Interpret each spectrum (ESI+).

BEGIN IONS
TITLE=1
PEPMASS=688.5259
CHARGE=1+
266.218 1
311.245 2
325.243 22
339.270 7
350.230 27
364.225 100 C17H35NO5P+
378.239 8 C18H37NO5P+
670.545 17
END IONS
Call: Ion C38H75NO7P+, likely [M+H]+ of C38H74NO7P; structure open. Likely class: Glycerophospholipids. This scan alone may not settle the call. Confidence 0.93. Observed at 56.7 min.

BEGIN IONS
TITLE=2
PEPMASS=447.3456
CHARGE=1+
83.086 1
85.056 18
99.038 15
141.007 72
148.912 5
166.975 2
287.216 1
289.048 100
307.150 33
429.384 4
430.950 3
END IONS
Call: Ion formula probably C28H47O4+. Some main peaks are unassigned, so the spectrum may be mixed. Observed at 56.7 min.

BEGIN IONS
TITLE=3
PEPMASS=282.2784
95.085 4 C7H11+ (loss of C11H25NO)
97.101 6 C7H13+ (loss of C11H23NO)
100.075 3 C5H10NO+ (loss of C13H26)
109.101 4 C8H13+ (loss of C10H23NO)
111.117 5 C8H15+ (loss of C10H21NO)
114.091 5 C6H12NO+ (loss of C12H24)
121.101 3 C9H13+ (loss of C9H23NO)
125.096 2 C8H13O+ (loss of C10H23N)
128.107 5 C7H14NO+ (loss of C11H22)
135.117 6 C10H15+ (loss of C8H21NO)
142.123 4 C8H16NO+ (loss of C10H20)
149.132 5 C11H17+ (loss of C7H19NO)
156.138 3 C9H18NO+ (loss of C9H18)
163.148 4
170.154 3 C10H20NO+ (loss of C8H16)
184.169 3 C11H22NO+ (loss of C7H14)
191.179 2
198.185 2 C12H24NO+ (loss of C6H12)
212.201 2 C13H26NO+ (loss of C5H10)
247.242 24 C18H31+ (loss of H2O + NH3)
265.252 25 C18H33O+ (loss of NH3)
282.279 100 precursor
END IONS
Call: Tentatively the lipid FA 18:1 amide (C18H35NO, [M+H]+). Confidence 0.61. Observed at 56.7 min.

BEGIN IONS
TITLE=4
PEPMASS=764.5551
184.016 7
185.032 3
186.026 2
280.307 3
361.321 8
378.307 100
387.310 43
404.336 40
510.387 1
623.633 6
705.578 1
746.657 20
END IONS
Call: The ion is C44H79NO7P+. This scan alone may not settle the call. Observed at 57.2 min.

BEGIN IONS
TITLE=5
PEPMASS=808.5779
124.999 2
146.982 51 C2H5NaO4P+
184.073 100
185.077 2
465.236 1
467.254 2
603.534 29
625.516 96
749.508 61 C41H75NaO8P+ (loss of C3H9N)
808.583 39 precursor
END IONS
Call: Ion formula probably C44H84NNaO8P+. This scan alone may not settle the call. Confidence 0.65. Observed at 57.4 min.

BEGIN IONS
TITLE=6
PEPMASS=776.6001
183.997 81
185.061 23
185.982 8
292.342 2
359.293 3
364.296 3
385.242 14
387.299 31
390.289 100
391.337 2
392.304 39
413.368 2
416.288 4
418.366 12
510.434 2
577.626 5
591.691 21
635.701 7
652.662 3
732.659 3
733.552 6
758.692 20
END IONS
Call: Ion formula probably C46H82NO8+. This scan alone may not settle the call. Observed at 57.4 min.

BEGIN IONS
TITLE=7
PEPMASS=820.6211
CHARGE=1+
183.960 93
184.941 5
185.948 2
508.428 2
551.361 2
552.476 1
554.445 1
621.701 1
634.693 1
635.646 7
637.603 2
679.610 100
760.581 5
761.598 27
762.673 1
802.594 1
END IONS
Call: Ion formula probably C48H87NO7P+. Some main peaks are unassigned, so the spectrum may be mixed. Observed at 57.4 min.

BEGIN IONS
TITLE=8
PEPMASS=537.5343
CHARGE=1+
281.296 14 C18H37N2+
282.279 100 C18H36NO+
283.282 17
299.306 11 C18H39N2O+
300.309 2
END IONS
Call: Tentatively N-[2-(hexadecanoylamino)ethyl]hexadecanamide, CCCCCCCCCCCCCCCC(=O)NCCNC(=O)CCCCCCCCCCCCCCC or a related isomer (C34H68N2O2, [M+H]+). Likely class: Fatty Acyls. Confidence 0.68. Observed at 57.4 min.
Possible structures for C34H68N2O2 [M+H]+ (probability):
  0.68 N-[2-(hexadecanoylamino)ethyl]hexadecanamide, CCCCCCCCCCCCCCCC(=O)NCCNC(=O)CCCCCCCCCCCCCCC
  0.32 other

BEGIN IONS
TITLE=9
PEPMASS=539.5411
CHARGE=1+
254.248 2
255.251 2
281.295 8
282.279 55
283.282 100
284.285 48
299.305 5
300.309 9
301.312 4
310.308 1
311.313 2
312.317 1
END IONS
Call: Ion formula probably C34H69N2O2+. The selected precursor is its M+2 isotope peak. Observed at 57.5 min.

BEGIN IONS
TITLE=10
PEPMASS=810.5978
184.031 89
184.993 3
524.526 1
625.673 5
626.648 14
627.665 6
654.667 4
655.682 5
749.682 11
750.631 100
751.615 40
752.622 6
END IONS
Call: Ion formula probably C46H85NO8P+. Observed at 57.6 min.

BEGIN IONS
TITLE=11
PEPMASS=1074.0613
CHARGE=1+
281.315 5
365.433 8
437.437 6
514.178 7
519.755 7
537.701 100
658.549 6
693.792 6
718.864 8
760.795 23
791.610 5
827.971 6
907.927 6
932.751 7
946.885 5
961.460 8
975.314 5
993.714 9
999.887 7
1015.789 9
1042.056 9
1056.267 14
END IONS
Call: Ion formula probably C68H137N4O4+. Another ion of the same compound would help confirm this. Some main peaks are unassigned, so the spectrum may be mixed. Observed at 57.6 min.

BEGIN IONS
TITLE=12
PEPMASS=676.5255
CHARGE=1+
313.251 21 C22H33O+
364.239 100
392.284 4
658.552 12
END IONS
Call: Tentatively the lipid PC O-29:1 (C37H74NO7P, [M+H]+). Confidence 0.69. Observed at 57.7 min.

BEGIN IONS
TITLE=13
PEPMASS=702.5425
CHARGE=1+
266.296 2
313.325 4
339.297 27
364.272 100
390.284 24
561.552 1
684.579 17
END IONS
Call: Ion formula probably C39H77NO7P+. Observed at 57.7 min.

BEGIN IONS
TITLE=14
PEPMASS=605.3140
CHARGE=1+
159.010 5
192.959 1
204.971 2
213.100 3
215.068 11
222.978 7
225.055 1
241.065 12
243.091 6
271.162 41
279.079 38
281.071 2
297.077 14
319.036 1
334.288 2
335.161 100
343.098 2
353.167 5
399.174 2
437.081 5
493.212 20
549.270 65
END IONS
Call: The ion is C33H51O6P2+. This scan alone may not settle the call. Observed at 57.9 min.

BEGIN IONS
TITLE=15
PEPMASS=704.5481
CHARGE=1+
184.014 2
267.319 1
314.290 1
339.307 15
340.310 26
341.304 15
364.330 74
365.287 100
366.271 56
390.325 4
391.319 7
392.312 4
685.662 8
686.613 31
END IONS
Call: Ion formula probably C39H77NO7P+. The selected precursor is its M+2 isotope peak. Observed at 57.9 min.

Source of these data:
Organism: Homo sapiens
Mass spectrometer: LTQ Orbitrap Velos
Study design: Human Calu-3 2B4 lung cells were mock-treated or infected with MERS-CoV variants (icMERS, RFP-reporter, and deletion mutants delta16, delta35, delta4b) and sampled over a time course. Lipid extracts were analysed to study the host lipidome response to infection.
Material: Calu-3 2B4 cells
Treatment: MERS-CoV delta35 mutant infection
Method: lipidomics, positive mode
Time: 12 hours
Title: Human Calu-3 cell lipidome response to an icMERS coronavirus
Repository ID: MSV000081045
